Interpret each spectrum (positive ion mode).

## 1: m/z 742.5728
+++, above 50% of base peak: [184.0736]
+, below 15%: [684.4880,742.5675 [precursor],216.9204,605.5569,173.1494,184.1301,146.9807,680.5119,183.9028,683.5009 [C39H72O7P+],233.1906 [C16H25O+],209.0056,481.3343,538.5302,349.2599,377.2386,684.5247]
Result: Likely the lipid PC O-34:3 (C42H80NO7P, [M+H]+). Observed at 11.9 min.

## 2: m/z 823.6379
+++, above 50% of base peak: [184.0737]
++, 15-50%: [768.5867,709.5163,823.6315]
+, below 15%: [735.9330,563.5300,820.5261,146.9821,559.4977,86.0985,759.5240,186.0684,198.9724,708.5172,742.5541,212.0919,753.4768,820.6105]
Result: A weak lead: PC O-40:5, C48H88NO7P, [M+H]+. The selected precursor is its M+1 isotope peak. Observed at 10.3 min.

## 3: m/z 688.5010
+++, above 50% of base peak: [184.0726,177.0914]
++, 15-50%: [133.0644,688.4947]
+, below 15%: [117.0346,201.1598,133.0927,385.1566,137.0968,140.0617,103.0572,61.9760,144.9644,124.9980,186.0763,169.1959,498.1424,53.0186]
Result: Low-mass fragments fit 169.1959 C12H25+, 137.0968 C9H13O+. Observed at 9.4 min.

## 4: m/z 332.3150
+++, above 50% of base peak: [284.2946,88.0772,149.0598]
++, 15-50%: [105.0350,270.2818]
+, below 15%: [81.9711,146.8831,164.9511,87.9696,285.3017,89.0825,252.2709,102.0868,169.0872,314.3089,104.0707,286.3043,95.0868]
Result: Ion formula probably C19H42NO3+. This scan alone may not settle the call. Observed at 6.6 min.

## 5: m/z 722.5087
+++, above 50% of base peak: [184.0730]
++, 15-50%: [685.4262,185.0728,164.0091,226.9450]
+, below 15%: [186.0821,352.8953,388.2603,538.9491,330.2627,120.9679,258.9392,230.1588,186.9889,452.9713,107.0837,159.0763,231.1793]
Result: Ion formula probably C41H73NO7P+. Observed at 12.6 min.

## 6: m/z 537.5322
+++, above 50% of base peak: [282.2772 [C18H36NO+]]
++, 15-50%: [283.2816]
+, below 15%: [281.2899,242.8446,254.2486 [C16H32NO+],120.0671,300.3076,135.0055,172.0602,393.2979,180.9493,136.0052,104.0101,260.0919,222.1291,450.5163,232.2262 [C13H30NO2+],175.0299]
Result: Ion formula probably C34H69N2O2+. Observed at 10.4 min.
Structure candidates for C34H68N2O2 [M+H]+, most likely first: N-[2-(hexadecanoylamino)ethyl]hexadecanamide, CCCCCCCCCCCCCCCC(=O)NCCNC(=O)CCCCCCCCCCCCCCC (0.23); other (0.77)

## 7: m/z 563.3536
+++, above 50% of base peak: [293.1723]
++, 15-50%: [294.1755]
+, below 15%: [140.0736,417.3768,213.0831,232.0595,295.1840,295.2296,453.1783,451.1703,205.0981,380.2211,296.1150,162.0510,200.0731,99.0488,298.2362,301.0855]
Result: Ion formula probably C30H52NaO8+. Observed at 7.6 min.

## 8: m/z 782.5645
+++, above 50% of base peak: [184.0725]
++, 15-50%: [782.5677 [precursor],361.2766 [C26H35N+•]]
+, below 15%: [420.8881,218.9155,146.9792,176.0672,414.1979,723.4941 [C41H72O8P+],287.1826,441.2385 [C23H38O6P+],159.1410,287.2433,245.0952,344.7633,727.5603 [C42H80O7P+],124.9992 [C2H6O4P+],599.4869]
Result: Likely the lipid PC 36:4 (C44H80NO8P, [M+H]+). Observed at 11.5 min.

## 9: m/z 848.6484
+++, above 50% of base peak: [184.0739]
++, 15-50%: [782.5651]
+, below 15%: [848.6472 [precursor],146.9853,177.0896,794.5889,451.2123,490.3589,790.5135,142.0592,785.5645,845.6188,104.1073 [C5H14NO+],111.0800 [C7H11O+],48.0074,52.0547,85.8846,283.9866]
Result: A weak lead: PC O-42:6, C50H90NO7P, [M+H]+. This scan alone may not settle the call. Observed at 9.8 min.

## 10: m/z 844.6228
+++, above 50% of base peak: [184.0719]
++, 15-50%: [785.5530 [C47H78O7P+],178.1255,185.1043,844.6205 [precursor]]
+, below 15%: [786.5483 [C46H77NO7P+],178.0940,787.5585 [C47H80O7P+],247.1604,662.5580,92.9302,336.1154,184.1084 [C6H19NO3P+],402.0948,258.1080,277.9607,305.9724,470.6779]
Result: A weak lead: PC O-42:8, C50H86NO7P, [M+H]+. This scan alone may not settle the call. Observed at 8.8 min.

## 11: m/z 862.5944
+++, above 50% of base peak: [184.0717]
++, 15-50%: [86.0961 [C5H12N+],735.5339 [C43H76O7P+],860.6002,604.5312 [C38H70NO4+],736.5286 [C42H75NO7P+],768.5690 [C47H79NO5P+],794.6053]
+, below 15%: [603.5341 [C39H71O4+],684.4989 [C38H71NO7P+],862.5988 [precursor],766.5637,801.5362,422.2155,442.2715,137.1272,207.9951,125.0013]
Result: A weak lead: PS O-43:7, C49H84NO9P, [M+H]+. Observed at 9.0 min.

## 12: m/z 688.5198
+++, above 50% of base peak: [133.0860 [C6H13O3+],503.3041 [C22H47O12+]]
++, 15-50%: [177.1111 [C8H17O4+],89.0592 [C4H9O2+],221.1414 [C13H19NO2+•],504.3120,184.0715,175.0993 [C11H13NO+•],301.1415 [C18H21O4+],309.1900 [C14H29O7+],411.0569]
+, below 15%: [501.1731,365.1928,175.0386 [C10H7O3+],688.5154 [precursor],55.9873,176.0684,415.2531 [C18H39O10+]]
Result: Ion formula probably C34H74NO12+. Observed at 7.3 min.

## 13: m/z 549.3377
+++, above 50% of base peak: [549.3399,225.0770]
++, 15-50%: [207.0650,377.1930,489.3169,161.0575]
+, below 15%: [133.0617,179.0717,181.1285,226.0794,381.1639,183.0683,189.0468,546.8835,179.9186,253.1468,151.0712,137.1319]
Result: Mass differences fit C2H4O2 to 489.3169. Low-mass fragments fit 137.1319 C10H17+. Observed at 9.3 min.

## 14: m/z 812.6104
+++, above 50% of base peak: [184.0723]
++, 15-50%: [207.9967]
+, below 15%: [419.1865,666.4747,185.0760,196.0610 [C9H10NO4+],363.2842,140.8957,146.9843 [C4H4O4P+],329.1357 [C12H26O8P+],198.0507,313.2719 [C19H37O3+],812.6194 [precursor],138.0527,585.9558,315.0019,87.0975,211.0259]
Result: A weak lead: PC 38:3, C46H86NO8P, [M+H]+. Observed at 7.5 min.

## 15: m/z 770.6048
+++, above 50% of base peak: [184.0733]
++, 15-50%: [146.9798]
+, below 15%: [438.1925,437.1892,185.0789,357.1474,296.1049,223.0667,385.2539 [C28H33O+],768.5959,133.0952,504.2180,298.9557,355.1994,291.1690,311.0669,359.0370,134.1039]
Result: Likely the lipid PC O-36:3 (C44H84NO7P, [M+H]+). Observed at 6.4 min.

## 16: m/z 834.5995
+++, above 50% of base peak: [184.0744]
++, 15-50%: [769.5804,768.5807,709.5109,651.5319]
+, below 15%: [86.0921,146.9855,575.4970,773.5235,185.0717,772.6346,776.5232 [C44H75NO8P+],832.5781,652.5392,652.5923,775.5150,284.0020,722.6518]
Result: Ion formula probably C48H85NO8P+. Observed at 9.2 min.

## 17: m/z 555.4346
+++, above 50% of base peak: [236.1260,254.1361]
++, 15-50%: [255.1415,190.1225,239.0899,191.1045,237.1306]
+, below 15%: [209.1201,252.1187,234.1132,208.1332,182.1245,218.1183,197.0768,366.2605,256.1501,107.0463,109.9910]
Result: No confident match or formula. Observed at 9.7 min.

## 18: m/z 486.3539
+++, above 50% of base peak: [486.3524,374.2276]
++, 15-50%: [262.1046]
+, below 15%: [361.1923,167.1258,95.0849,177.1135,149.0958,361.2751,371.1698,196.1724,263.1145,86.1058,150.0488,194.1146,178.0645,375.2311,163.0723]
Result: Low-mass fragments fit 95.0849 C7H11+. Observed at 9.8 min.

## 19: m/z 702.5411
+++, above 50% of base peak: [184.0736,700.4731]
++, 15-50%: [339.2869 [C21H39O3+],337.2700,364.2622,340.2949]
+, below 15%: [338.2756,314.3214,261.2579 [C19H33+],275.1429 [C20H19O+],264.9325,93.0796,280.2651 [C18H34NO+],263.2314,359.7503,416.2319 [C21H37O6P+•],279.2669 [C19H35O+],216.9247]
Result: Ion formula probably C39H77NO7P+. Observed at 10.3 min.

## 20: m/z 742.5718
+++, above 50% of base peak: [184.0726]
++, 15-50%: [683.5165]
+, below 15%: [135.0014,742.5691 [precursor],537.5275,287.9837,177.1215,181.0640 [C13H9O+],185.0797 [C9H13O4+],108.1434,267.2705,183.9213,205.1235 [C13H17O2+],447.1506,367.2317,322.9976,66.9793,476.0056]
Result: Likely the lipid PC O-34:3 (C42H80NO7P, [M+H]+). Observed at 12.4 min.

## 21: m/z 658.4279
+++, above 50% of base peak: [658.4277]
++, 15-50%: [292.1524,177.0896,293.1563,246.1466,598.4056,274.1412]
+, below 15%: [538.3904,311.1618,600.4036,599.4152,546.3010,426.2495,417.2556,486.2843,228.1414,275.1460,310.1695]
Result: Mass differences fit C2H4O2 to 598.4056. Observed at 9.8 min.

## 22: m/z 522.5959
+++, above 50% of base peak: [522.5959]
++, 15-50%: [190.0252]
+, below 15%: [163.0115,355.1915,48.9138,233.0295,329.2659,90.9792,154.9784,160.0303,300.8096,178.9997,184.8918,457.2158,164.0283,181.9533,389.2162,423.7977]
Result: Ion formula probably C36H76N+. Observed at 12.4 min.

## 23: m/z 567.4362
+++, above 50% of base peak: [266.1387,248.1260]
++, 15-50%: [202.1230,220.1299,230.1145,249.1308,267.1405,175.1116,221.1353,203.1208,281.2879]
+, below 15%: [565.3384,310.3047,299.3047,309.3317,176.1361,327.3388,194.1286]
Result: Unknown. Observed at 9.8 min.

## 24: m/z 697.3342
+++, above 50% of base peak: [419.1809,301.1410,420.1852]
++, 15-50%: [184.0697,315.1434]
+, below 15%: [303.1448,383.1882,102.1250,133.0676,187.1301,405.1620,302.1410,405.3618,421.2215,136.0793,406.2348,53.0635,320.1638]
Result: No confident match or formula. Observed at 7.4 min.

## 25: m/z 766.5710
+++, above 50% of base peak: [184.0727]
+, below 15%: [146.9818,709.5118 [C41H74O7P+],563.5419 [C37H71O3+],577.5118,766.5706 [precursor],707.4949,710.5111 [C40H73NO7P+],164.0052,86.0969 [C5H12N+],279.2751,585.5247 [C39H69O3+],684.5042,215.9887,264.2695 [C18H34N+],666.4992 [C42H69NO3P+],306.9881,517.7968]
Result: Ion formula probably C44H81NO7P+. Observed at 7.5 min.

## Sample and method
Organism: Homo sapiens
Acquired on: maXis
Preparation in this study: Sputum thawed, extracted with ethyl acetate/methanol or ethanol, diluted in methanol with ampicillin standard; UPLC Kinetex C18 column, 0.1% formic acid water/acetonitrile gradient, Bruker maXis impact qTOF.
Material: mouth rinse
Method: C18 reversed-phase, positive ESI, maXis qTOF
Data set: Cross Sectional CF Sputum Samples
